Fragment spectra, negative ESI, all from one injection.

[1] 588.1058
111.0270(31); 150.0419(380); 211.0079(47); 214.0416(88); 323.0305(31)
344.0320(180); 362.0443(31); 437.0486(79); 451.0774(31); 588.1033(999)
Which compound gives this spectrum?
Likely formula C19H24N7O13P ([M-H]-, ion C19H23N7O13P-). A better scan would help confirm this. Retention 386 s.
Ranked candidates for C19H24N7O13P [M-H]-: Nc1nc2c(ncn2C2OC(CO)C(OP(=O)(O)OCC3OC(n4ccc(=O)[nH]c4=O)C(O)C3O)C2O)c(=O)[nH]1 0.17 | Nc1nc2c(ncn2C2OC(COP(=O)(O)OC3C(CO)OC(n4ccc(=O)[nH]c4=O)C3O)C(O)C2O)c(=O)[nH]1 0.13 | N=c1nc(O)c2ncn(C3OC(COP(=O)(O)OC4C(O)C(CO)OC4n4ccc(O)nc4=O)C(O)C3O)c2[nH]1 0.13 | other 0.57

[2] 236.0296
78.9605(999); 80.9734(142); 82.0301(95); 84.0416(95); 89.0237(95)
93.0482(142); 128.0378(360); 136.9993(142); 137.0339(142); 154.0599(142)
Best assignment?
Ion formula C5H12NNaO6P-; adduct and structure open. Another ion of the same compound would help confirm this. Retention 386 s.

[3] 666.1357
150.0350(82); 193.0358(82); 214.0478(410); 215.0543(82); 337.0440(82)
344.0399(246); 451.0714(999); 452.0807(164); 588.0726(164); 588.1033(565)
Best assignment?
Ranked ion formulas (unconfirmed): C28H28NO18- (score 0.25, explains 96%); C39H25NO8P- (score 0.22, explains 96%); C39H24NO10- (score 0.18, explains 96%). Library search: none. Retention 387 s.

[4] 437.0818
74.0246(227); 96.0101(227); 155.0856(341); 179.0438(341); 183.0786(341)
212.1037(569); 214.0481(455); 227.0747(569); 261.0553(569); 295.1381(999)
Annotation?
Fragments with one fitting formula: 96.0101 C4H2NO2-, 74.0246 C2H4NO2-. No formula scored well. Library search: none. Retention 388 s.

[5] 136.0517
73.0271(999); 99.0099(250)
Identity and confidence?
Ion formula probably C6H6N3O-. Another ion of the same compound would help confirm this. Retention 388 s.

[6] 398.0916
78.9607(61); 101.0222(30); 131.0463(61); 140.0160(91); 152.9948(91)
154.0638(91); 161.0549(121); 176.0447(61); 214.0484(999) "C10H7F3NO-"; 215.0487(30)
What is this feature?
Ion formula probably C11H19F3NO11-. Another ion of the same compound would help confirm this. Retention 388 s.

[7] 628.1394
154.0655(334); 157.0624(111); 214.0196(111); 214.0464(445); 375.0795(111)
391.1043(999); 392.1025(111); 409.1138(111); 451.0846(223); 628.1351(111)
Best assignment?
Ranked ion formulas (unconfirmed): C33H27NO10P- (score 0.15, explains 100%). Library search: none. Retention 389 s.

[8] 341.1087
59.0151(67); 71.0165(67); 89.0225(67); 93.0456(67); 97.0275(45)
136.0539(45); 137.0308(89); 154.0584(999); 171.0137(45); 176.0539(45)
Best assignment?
Ion formula probably C12H21O11-. Another ion of the same compound would help confirm this. Much of the strong signal is not assigned to this ion. Retention 390 s.

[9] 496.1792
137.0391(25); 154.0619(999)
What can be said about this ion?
Ranked ion formulas (unconfirmed): C30H26NO6- (score 0.34, explains 89%). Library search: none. Retention 390 s.

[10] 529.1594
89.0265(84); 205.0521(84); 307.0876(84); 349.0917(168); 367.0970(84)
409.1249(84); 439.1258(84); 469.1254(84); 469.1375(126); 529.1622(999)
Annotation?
Mass differences fit C2H4O2 to 469.1375, C6H12O6 to 349.0917, C12H20O10 to 205.0521. No formula scored well. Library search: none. Retention 390 s.

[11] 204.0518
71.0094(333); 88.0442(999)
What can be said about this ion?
Ion formula probably C7H10NO6-. A better scan would help confirm this. Much of the strong signal is not assigned to this ion. Retention 390 s.

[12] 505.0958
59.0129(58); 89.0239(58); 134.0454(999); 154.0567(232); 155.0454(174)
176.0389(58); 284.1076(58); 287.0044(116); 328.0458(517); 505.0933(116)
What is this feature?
Fragments with one fitting formula: 89.0239 C3H5O3-, 59.0129 C2H3O2-. No formula scored well. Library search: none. Retention 391 s.

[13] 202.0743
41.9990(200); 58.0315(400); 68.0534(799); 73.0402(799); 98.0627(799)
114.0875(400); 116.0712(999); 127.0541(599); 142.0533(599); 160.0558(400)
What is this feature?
Ion formula probably C8H12NO5-. Another ion of the same compound would help confirm this. Much of the strong signal is not assigned to this ion. Retention 391 s.

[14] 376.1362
59.0129(400) "C2H3O2-"; 78.9556(200); 89.0251(200) "C3H5O3-"; 96.0128(599); 134.0470(999) "C4H8NO4-"
154.0670(400) "C11H8N-"; 155.0453(599) "C6H7N2O3-"; 179.0419(799); 179.0588(599); 238.0885(599)
What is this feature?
Ion formula probably C14H22N3O9-. Another ion of the same compound would help confirm this. Retention 391 s.

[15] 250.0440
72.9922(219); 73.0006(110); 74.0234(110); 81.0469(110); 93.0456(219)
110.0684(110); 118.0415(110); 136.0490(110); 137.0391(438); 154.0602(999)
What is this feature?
Fragments with one fitting formula: 81.0469 C4H5N2-, 74.0234 C2H4NO2-, 72.9922 C2HO3-. No formula scored well. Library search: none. Retention 393 s.

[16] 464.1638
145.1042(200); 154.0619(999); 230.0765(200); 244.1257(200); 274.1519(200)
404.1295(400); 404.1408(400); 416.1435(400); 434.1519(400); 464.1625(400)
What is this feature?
Mass differences fit CH2O to 434.1519, C2H4O2 to 404.1408. No formula scored well. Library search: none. Retention 393 s.

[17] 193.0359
41.0015(172); 41.0069(172); 43.0196(172) "C2H3O-"; 57.0361(287); 59.0151(999) "C2H3O2-"
71.0142(992) "C3H3O2-"; 72.9934(440) "C2HO3-"; 73.0282(287) "C3H5O2-"; 85.0287(440) "C4H5O2-"; 102.0586(680)
Best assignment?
[M-H]- of C6H10O7; a weak lead is 2,3,4,5-tetrahydroxy-6-oxohexanoic acid, O=CC(O)C(O)C(O)C(O)C(=O)O or something close to it. Likely class: Organooxygen compounds. Retention 393 s.
Ranked candidates for C6H10O7 [M-H]-: 2,3,4,5-tetrahydroxy-6-oxohexanoic acid, O=CC(O)C(O)C(O)C(O)C(=O)O 0.27 | Glucuronic acid, O=C(O)C1OC(O)C(O)C(O)C1O 0.14 | other 0.59

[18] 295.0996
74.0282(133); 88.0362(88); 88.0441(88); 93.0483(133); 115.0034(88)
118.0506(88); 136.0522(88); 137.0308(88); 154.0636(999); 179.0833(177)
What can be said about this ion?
Fragments with one fitting formula: 118.0506 C4H8NO3-, 115.0034 C4H3O4-. No formula scored well. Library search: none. Retention 394 s.

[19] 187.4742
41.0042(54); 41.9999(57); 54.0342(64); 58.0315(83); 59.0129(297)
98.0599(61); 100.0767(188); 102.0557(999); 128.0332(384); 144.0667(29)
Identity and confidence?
No formula scored well. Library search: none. The spectrum may be mixed. Retention 395 s.

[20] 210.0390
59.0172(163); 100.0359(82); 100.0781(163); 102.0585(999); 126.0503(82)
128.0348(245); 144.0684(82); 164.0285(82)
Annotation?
Ion formula C7H9NNaO5-; adduct and structure open. Another ion of the same compound would help confirm this. Much of the strong signal is not assigned to this ion. Retention 395 s.

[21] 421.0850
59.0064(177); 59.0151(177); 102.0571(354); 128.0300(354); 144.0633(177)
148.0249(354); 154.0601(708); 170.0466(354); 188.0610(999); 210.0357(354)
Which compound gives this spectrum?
Fragments with one fitting formula: 102.0571 C4H8NO2-, 59.0151 C2H3O2-. No formula scored well. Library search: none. The spectrum may be mixed. Retention 395 s.

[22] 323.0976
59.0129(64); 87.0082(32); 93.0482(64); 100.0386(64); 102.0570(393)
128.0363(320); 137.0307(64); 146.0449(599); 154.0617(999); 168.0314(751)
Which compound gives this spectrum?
Fragments with one fitting formula: 102.0570 C4H8NO2-, 59.0129 C2H3O2-. No formula scored well. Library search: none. Retention 398 s.

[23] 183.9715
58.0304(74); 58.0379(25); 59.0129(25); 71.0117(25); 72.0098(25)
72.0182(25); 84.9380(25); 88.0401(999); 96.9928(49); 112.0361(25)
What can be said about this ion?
No formula scored well. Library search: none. Retention 399 s.

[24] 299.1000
43.0002(250); 78.9580(250); 81.0430(250); 81.0506(250); 94.9801(250)
109.0402(999) "C5H5N2O-"; 127.0508(749) "C5H7N2O2-"; 145.0566(500); 198.1254(500); 263.0135(500)
What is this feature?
Ion formula probably C11H15N4O6-. Likely class: Carboxylic acids and derivatives. The spectrum may be mixed. Retention 399 s.
Ranked candidates for C11H16N4O6 [M-H]-: NC(=O)CC(NC(=O)C1CCC(=O)N1)C(=O)NCC(=O)O 0.24 | NC(=O)CCC(NC(=O)NC1CCC(=O)NC1=O)C(=O)O 0.07 | other 0.69

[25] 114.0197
41.9981(999) "CNO- (loss of C3H4O2)"; 71.0106(500)
What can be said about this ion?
Ion formula C4H4NO3-; adduct and structure open. A better scan would help confirm this. Retention 399 s.

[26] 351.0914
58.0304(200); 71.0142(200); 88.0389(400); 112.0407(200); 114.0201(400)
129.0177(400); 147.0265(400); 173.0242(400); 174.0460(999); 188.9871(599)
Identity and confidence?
Fragments with one fitting formula: 114.0201 C4H4NO3-, 112.0407 C5H6NO2-, 88.0389 C3H6NO2-, 71.0142 C3H3O2-, 58.0304 C2H4NO-. No formula scored well. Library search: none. Retention 400 s.

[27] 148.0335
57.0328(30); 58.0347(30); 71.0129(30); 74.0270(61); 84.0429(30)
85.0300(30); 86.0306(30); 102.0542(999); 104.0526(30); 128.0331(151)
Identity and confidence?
Ion formula probably C5H7O5-. The selected precursor is its M+1 isotope peak. The spectrum may be mixed. Retention 401 s.

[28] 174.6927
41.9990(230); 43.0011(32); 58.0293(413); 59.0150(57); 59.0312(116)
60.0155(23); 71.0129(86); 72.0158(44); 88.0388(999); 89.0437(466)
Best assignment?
No formula scored well. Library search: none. Retention 401 s.

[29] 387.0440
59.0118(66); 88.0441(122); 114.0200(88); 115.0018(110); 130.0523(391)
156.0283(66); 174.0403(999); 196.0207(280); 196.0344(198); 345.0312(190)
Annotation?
Mass differences fit C2H2O to 345.0312. Fragments with one fitting formula: 114.0200 C4H4NO3-. No formula scored well. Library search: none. Retention 402 s.

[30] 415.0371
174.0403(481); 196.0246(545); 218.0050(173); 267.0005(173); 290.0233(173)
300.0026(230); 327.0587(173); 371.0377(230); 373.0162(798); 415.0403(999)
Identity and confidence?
No formula scored well. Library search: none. Retention 402 s.

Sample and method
Source: Homo sapiens
Mass spectrometer: ABI Sciex 6600 TripleTOF
Preparation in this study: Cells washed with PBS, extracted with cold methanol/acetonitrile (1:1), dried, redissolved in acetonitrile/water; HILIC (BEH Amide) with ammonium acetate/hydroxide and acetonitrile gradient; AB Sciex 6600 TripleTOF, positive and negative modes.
Genotype: circLARP2 knockout
Strain: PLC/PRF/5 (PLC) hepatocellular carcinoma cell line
Material: Cultured cells
This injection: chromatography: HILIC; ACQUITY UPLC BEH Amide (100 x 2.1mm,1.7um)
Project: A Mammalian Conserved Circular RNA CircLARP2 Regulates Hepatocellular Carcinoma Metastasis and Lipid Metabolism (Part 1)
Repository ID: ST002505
